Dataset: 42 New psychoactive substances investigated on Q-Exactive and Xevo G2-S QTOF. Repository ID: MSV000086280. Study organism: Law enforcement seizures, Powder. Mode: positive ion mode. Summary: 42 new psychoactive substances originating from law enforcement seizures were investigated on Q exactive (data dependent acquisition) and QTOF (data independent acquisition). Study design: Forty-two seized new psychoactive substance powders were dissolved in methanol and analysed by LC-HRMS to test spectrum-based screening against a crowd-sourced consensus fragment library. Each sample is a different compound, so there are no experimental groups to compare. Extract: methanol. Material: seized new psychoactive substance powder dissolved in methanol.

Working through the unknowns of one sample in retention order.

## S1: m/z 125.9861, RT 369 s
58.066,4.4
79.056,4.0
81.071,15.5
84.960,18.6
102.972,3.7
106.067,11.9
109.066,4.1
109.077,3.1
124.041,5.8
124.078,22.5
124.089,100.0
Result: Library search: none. No formula scored well.

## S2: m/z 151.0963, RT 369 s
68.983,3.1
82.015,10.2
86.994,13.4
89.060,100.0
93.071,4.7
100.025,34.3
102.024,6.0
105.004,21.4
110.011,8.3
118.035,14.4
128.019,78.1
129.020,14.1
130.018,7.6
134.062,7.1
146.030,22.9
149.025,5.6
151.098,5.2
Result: [M+H]+ of C6H14O4, probably Triethylene glycol, OCCOCCOCCO. Much of the strong signal is not assigned to this ion.

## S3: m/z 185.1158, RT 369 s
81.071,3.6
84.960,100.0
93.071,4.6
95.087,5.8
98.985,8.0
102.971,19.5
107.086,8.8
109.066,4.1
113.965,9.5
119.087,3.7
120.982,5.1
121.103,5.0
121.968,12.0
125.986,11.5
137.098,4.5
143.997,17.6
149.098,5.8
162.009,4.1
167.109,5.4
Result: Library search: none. No formula scored well.

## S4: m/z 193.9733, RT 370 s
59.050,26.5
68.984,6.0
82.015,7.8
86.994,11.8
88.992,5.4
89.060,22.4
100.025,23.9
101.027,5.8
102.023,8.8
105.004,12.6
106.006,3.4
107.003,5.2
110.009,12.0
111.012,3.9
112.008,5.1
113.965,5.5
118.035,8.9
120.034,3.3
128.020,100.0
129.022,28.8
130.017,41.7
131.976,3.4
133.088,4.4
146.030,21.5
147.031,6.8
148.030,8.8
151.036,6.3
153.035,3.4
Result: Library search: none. No formula scored well.

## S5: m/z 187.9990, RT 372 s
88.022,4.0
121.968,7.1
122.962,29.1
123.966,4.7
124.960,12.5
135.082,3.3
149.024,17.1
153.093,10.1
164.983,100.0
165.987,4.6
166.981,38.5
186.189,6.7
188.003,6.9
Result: Likely inorganic or metal-containing ion.

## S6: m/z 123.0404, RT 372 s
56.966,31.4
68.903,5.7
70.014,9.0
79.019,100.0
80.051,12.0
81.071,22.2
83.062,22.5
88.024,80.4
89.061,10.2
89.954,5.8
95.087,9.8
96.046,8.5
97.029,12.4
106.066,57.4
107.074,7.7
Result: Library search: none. No formula scored well.

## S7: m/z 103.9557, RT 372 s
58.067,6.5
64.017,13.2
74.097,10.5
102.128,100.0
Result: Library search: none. No formula scored well.

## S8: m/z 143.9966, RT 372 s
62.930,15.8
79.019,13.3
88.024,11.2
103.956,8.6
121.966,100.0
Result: Likely inorganic or metal-containing ion.

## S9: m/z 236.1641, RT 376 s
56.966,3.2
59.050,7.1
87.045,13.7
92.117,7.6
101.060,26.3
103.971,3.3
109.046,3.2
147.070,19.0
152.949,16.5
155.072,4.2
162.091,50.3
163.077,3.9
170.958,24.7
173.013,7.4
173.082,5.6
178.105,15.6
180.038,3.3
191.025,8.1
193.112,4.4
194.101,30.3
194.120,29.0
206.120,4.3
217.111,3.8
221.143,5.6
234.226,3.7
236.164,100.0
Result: Best ion formula, uncertain: C14H22NO2+.

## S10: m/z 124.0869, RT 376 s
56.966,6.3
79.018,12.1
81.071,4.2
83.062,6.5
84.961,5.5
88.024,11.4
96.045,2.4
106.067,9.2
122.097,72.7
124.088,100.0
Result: Best ion formula, uncertain: C6H10N3+.

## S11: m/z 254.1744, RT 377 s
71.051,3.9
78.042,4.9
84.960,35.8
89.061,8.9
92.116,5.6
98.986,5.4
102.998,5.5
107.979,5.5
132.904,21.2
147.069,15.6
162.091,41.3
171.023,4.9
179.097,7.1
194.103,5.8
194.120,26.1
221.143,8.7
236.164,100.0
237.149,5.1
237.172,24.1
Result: Best ion formula, uncertain: C14H24NO3+. Another ion of the same compound would help confirm this. Much of the strong signal is not assigned to this ion.

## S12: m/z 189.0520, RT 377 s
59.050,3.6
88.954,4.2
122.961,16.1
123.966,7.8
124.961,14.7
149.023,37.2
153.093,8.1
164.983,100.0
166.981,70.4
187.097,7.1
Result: Best ion formula, uncertain: C6H14KO4+. Another ion of the same compound would help confirm this. Much of the strong signal is not assigned to this ion.

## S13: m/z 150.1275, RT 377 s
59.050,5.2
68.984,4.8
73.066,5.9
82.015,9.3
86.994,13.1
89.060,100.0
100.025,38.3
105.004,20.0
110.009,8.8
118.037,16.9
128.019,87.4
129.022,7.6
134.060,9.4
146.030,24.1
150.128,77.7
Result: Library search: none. No formula scored well.

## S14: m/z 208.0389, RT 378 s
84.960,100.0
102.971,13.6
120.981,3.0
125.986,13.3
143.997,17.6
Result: Probably not a sample metabolite as such: calcium adduct ion, CaC7H10N3O2+.

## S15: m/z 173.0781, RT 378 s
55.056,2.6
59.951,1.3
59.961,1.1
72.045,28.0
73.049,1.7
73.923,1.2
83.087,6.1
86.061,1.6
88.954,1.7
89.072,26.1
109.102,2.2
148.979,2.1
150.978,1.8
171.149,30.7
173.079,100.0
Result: Ion formula C6H14NaO4+; adduct and structure open. Another ion of the same compound would help confirm this.

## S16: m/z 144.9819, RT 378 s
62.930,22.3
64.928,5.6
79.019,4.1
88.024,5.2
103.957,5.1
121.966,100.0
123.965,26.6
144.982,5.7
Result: Likely inorganic or metal-containing ion.
